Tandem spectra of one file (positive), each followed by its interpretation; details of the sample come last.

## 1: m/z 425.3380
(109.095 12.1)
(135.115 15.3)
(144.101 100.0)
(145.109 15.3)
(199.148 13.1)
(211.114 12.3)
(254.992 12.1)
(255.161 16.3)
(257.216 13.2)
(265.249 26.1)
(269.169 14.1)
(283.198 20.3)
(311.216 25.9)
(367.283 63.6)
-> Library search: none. Formula: undetermined. Small ions: 144.101 C7H14NO2+. Observed at 6.1 min.

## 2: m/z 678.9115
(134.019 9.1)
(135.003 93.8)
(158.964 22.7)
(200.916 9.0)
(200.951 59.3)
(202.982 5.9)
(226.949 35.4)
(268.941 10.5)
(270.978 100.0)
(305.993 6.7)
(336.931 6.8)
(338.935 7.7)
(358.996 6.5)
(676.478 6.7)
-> Likely inorganic or metal-containing ion. Observed at 11.4 min.

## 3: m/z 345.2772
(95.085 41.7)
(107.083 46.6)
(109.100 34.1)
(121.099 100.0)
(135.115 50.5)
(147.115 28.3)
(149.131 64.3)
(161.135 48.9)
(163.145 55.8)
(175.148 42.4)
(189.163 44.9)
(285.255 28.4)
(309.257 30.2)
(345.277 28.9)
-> The ion is C23H37O2+. Observed at 5.2 min.

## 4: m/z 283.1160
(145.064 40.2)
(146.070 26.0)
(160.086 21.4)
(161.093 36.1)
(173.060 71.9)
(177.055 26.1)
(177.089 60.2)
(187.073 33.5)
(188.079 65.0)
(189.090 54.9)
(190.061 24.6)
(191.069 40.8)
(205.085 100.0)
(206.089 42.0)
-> Tentative composition C14H19O6+. Observed at 4.1 min.

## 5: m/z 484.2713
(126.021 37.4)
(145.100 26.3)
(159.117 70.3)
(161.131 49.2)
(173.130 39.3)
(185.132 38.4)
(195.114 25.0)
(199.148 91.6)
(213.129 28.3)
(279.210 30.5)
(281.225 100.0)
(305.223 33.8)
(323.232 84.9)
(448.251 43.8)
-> [M+H-H2O]+ of C25H43NO7S; probably CC(CC(=O)NCCS(=O)(=O)O)C1CCC2C3C(O)CC4CC(O)CCC4(C)C3CC(O)C12C or a near isomer. Likely class: Steroids and steroid derivatives. Observed at 3.4 min.
Peak formulas, by exact mass: 126.021: C2H8NO3S+; 145.100: C11H13+; 159.117: C12H15+; 161.131: C12H17+; 185.132: C14H17+; 199.148: C15H19+; 213.129: C12H21OS+; 281.225: C21H29+; 305.223: C23H29+; 448.251: C25H38NO4S+

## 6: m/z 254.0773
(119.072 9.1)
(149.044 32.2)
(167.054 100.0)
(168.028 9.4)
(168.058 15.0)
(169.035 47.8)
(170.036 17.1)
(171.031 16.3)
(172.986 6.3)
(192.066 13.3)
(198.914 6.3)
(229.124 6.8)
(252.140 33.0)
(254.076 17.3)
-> Tentative composition C13H13NNaO3+. This ion alone may not settle the call. Observed at 3.0 min.

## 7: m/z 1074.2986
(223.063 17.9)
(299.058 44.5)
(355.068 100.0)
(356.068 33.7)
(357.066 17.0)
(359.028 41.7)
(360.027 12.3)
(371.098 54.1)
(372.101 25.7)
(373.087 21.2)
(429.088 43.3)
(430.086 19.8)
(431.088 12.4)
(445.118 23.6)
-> Likely siloxane background ion. Observed at 11.0 min.

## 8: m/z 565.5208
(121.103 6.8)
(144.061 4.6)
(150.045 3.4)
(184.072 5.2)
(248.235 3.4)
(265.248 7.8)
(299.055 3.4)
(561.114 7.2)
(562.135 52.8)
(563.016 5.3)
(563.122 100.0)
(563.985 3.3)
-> Tentative composition C36H69O4+. This scan alone may not settle the call. Much of the strong signal is not assigned to this ion. Observed at 7.7 min.

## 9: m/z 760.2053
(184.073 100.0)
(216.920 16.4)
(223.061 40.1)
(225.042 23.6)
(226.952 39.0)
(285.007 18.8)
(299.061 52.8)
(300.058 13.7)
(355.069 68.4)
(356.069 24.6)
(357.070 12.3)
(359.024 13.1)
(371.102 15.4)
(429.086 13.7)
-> Likely siloxane background ion. Observed at 9.6 min.

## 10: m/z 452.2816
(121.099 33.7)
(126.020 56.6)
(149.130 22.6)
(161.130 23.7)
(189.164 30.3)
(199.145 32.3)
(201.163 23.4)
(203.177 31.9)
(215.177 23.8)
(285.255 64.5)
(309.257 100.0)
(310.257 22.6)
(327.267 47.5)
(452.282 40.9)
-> Tentative composition C25H42NO4S+. This ion alone may not settle the call. Observed at 4.9 min.
Peak formulas, by exact mass: 126.020: C2H8NO3S+; 201.163: C15H21+; 215.177: C16H23+; 285.255: C21H33+; 309.257: C23H33+; 327.267: C23H35O+; 452.282: C25H42NO4S+ (precursor)

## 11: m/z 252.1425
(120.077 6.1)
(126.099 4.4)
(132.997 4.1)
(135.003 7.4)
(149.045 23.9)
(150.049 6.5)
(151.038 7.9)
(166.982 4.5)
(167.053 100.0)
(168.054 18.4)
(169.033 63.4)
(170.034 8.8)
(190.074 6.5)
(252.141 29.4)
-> Likely siloxane background ion. Observed at 3.1 min.

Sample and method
Source given for the study: animalia
MS platform: maXis
Preparation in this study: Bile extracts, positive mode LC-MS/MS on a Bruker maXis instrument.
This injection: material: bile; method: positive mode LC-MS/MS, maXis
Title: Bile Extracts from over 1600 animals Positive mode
